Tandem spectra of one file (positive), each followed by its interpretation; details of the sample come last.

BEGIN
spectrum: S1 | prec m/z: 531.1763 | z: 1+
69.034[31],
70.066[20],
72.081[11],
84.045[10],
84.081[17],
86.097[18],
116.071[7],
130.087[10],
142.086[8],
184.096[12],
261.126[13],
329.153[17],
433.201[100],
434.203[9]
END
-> Mass differences fit H3PO4 to 433.201. Fragments with one fitting formula: 142.086 C7H12NO2+, 130.087 C6H12NO2+, 116.071 C5H10NO2+, 86.097 C5H12N+, 84.081 C5H10N+, 84.045 C4H6NO+, 72.081 C4H10N+, 70.066 C4H8N+, 69.034 C4H5O+. Commonly read as 86.097 (leucine or isoleucine immonium), 84.081 (lysine or pipecolate immonium), 70.066 (proline immonium), though other structures fit. Retention time: 2.7 min.

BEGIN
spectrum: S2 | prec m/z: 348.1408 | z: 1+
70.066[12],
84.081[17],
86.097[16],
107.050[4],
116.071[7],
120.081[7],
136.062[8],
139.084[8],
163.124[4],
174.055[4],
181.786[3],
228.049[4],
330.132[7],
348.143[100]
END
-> Formula candidates: C16H23NNaO6+, score 0.50; C11H27NO9P+, score 0.46. Top candidate: [M+Na]+ of C16H23NO6. If C16H23NNaO6+: fragments: 330.132 C16H21NNaO5+, 228.049 C7H11NNaO6+, 174.055 C10H8NO2+, 120.081 C8H10N+, 116.071 C5H10NO2+, 107.050 C7H7O+, 86.097 C5H12N+, 84.081 C5H10N+, 70.066 C4H8N+. Mass differences fit H2O to 330.132. Retention time: 2.9 min.

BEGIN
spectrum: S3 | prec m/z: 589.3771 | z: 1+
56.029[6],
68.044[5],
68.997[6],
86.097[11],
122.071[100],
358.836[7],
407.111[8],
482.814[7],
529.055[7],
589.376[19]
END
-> Fragments with one fitting formula: 122.071 C6H8N3+, 86.097 C5H12N+. Retention time: 3.9 min.

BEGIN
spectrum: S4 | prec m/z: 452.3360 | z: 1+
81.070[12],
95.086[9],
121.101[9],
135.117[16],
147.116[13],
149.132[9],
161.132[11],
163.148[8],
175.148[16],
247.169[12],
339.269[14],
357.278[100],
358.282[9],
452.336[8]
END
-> [M+NH4]+ of C26H42O5; a weak lead is CC(=O)OC1CC2CC(O)CCC2(C)C2CCC3(C)C(C(C)CCC(=O)O)CCC3C12 or something close to it. Retention time: 5.9 min.
Peak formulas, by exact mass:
  81.070 C6H9+
  95.086 C7H11+
  121.101 C9H13+
  135.117 C10H15+
  147.116 C11H15+
  161.132 C12H17+
  163.148 C12H19+
  175.148 C13H19+
  247.169 C16H23O2+
  339.269 C24H35O+ (C2H11NO4 lost)
  357.278 C24H37O2+ (C2H9NO3 lost)
  452.336 precursor
Chance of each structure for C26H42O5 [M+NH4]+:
  0.25 CC(=O)OC1CCC2(C)C(CCC3C2CC(O)C2(C)C(C(C)CCC(=O)O)CCC32)C1
  0.13 CC(=O)OC1CCC2(C)C(C1)CC(O)C1C2CCC2(C)C(C(C)CCC(=O)O)CCC12
  0.13 CC(=O)OC1CC2CC(O)CCC2(C)C2CCC3(C)C(C(C)CCC(=O)O)CCC3C12
  0.07 CC(=O)OC1CC2C(CCC3CC(O)CCC32C)C2CCC(C(C)CCC(=O)O)C12C
  0.42 something else

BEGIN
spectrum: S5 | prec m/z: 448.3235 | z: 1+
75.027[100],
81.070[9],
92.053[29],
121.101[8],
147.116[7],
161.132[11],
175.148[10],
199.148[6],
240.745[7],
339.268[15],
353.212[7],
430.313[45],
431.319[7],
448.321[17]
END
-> Tentative composition C27H46NO2S+. Retention time: 6.1 min.
Peak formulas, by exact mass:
  75.027 C3H7S+
  81.070 C6H9+
  92.053 C3H10NS+
  121.101 C9H13+
  147.116 C11H15+
  161.132 C12H17+
  175.148 C13H19+
  199.148 C15H19+
  339.268 C24H35O+ (C3H11NOS lost)
  430.313 C27H44NOS+ (H2O lost)
  448.321 precursor

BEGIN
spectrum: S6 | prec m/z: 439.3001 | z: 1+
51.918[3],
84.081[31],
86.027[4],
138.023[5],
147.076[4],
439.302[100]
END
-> Probably LPE O-16:1, C21H44NO6P, as [M+H]+. What was isolated is the M+1 isotope of that ion. Retention time: 6.5 min.

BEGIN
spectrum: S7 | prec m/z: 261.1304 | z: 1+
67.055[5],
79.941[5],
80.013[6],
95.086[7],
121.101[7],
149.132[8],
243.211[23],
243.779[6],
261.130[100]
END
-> Fragments with one fitting formula: 149.132 C11H17+, 121.101 C9H13+, 95.086 C7H11+, 80.013 C4H2NO+, 67.055 C5H7+. Retention time: 7.9 min.

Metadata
Organism or sample type: Rattus norvegicus
MS platform: Q Exactive
Study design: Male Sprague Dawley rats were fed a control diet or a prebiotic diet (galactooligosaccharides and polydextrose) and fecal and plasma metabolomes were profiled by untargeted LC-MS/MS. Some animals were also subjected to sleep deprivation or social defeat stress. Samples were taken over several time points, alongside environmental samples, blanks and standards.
Latitude and longitude as deposited: 42.06 N, 87.67 W
Treatment: prebiotic diet (GOS and polydextrose)
Strain: Sprague Dawley
Method: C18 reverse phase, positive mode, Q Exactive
Extract: methanol-water methanol-water (1:1)
Material: feces
Time: time point 1
Title: ONR Primary - Stool and Plasma
MassIVE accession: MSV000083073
